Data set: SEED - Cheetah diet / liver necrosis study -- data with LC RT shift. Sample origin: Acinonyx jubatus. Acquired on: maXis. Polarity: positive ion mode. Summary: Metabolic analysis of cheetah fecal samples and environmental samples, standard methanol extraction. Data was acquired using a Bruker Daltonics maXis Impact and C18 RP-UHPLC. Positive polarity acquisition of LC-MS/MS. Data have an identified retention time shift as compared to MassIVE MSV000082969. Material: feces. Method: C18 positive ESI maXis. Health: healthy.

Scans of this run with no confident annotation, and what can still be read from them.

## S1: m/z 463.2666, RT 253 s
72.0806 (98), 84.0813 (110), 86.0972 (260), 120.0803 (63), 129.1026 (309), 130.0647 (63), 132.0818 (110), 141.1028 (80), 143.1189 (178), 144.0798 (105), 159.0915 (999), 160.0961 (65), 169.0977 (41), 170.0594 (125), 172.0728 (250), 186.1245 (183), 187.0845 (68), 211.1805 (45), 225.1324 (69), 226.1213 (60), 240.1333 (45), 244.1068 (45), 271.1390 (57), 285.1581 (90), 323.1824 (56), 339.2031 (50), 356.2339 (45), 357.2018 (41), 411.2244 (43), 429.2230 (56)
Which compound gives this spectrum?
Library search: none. Formula: undetermined. Low-mass fragments fit 159.0915 C10H11N2+, 143.1189 C7H15N2O+, 141.1028 C7H13N2O+, 132.0818 C9H10N+, 130.0647 C9H8N+, 129.1026 C6H13N2O+, 120.0803 C8H10N+, 86.0972 C5H12N+, 84.0813 C5H10N+, 72.0806 C4H10N+.

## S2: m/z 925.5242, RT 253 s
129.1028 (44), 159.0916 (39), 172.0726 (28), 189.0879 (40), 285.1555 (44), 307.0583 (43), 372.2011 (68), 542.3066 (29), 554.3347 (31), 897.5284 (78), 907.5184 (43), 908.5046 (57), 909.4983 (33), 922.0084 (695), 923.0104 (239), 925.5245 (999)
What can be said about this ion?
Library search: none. Formula: undetermined. Losses from the precursor: CO to 897.5284. Low-mass fragments fit 159.0916 C10H11N2+, 129.1028 C6H13N2O+.

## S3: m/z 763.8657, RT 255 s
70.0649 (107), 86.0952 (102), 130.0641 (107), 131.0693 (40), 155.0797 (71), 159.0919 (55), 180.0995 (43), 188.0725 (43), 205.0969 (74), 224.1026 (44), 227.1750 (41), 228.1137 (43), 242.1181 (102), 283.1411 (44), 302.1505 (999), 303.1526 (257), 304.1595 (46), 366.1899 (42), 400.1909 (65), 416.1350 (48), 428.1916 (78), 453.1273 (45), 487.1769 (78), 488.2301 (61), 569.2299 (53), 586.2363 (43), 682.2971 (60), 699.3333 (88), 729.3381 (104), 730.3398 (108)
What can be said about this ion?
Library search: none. Formula: undetermined. Low-mass fragments fit 159.0919 C10H11N2+, 70.0649 C4H8N+.

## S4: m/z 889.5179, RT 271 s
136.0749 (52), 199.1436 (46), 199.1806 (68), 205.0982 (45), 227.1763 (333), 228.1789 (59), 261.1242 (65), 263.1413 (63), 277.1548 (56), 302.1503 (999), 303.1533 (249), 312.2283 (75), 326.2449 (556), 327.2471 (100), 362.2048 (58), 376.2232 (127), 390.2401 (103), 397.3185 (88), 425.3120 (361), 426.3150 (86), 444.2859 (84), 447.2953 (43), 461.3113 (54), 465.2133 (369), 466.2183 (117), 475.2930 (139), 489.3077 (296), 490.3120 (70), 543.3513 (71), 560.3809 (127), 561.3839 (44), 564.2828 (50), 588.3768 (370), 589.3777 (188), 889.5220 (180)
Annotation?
[M+H]+ of C47H68N8O9; a weak lead is CC(C)CC(N)C(=O)NC(CC(C)C)C(=O)NC(C(=O)NC(C(=O)NC(Cc1ccc(O)cc1)C(=O)N1CCCC1C(=O)NC(Cc1c[nH]c2ccccc12)C(=O)O)C(C)C)C(C)C or something close to it.
Annotated peaks: 889.5220 = C47H69N8O9+ (precursor); 564.2828 = C30H38N5O6+; 397.3185 = C21H41N4O3+; 362.2048 = C14H28N5O6+; 326.2449 = C17H32N3O3+; 312.2283 = C16H30N3O3+; 302.1503 = C16H20N3O3+; 277.1548 = C15H21N2O3+; 261.1242 = C14H17N2O3+; 227.1763 = C12H23N2O2+; 205.0982 = C11H13N2O2+; 199.1806 = C11H23N2O+; 199.1436 = C10H19N2O2+; 136.0749 = C8H10NO+
Structure candidates for C47H68N8O9 [M+H]+, most likely first: CC(C)CC(N)C(=O)NC(CC(C)C)C(=O)NC(C(=O)NC(C(=O)NC(Cc1ccc(O)cc1)C(=O)N1CCCC1C(=O)NC(Cc1c[nH]c2ccccc12)C(=O)O)C(C)C)C(C)C 0.67; none of these 0.33

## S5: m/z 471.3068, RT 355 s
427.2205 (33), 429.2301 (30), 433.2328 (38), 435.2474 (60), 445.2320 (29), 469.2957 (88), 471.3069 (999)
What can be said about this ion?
Ion formula probably C27H44NaO5+. This ion alone may not settle the call.
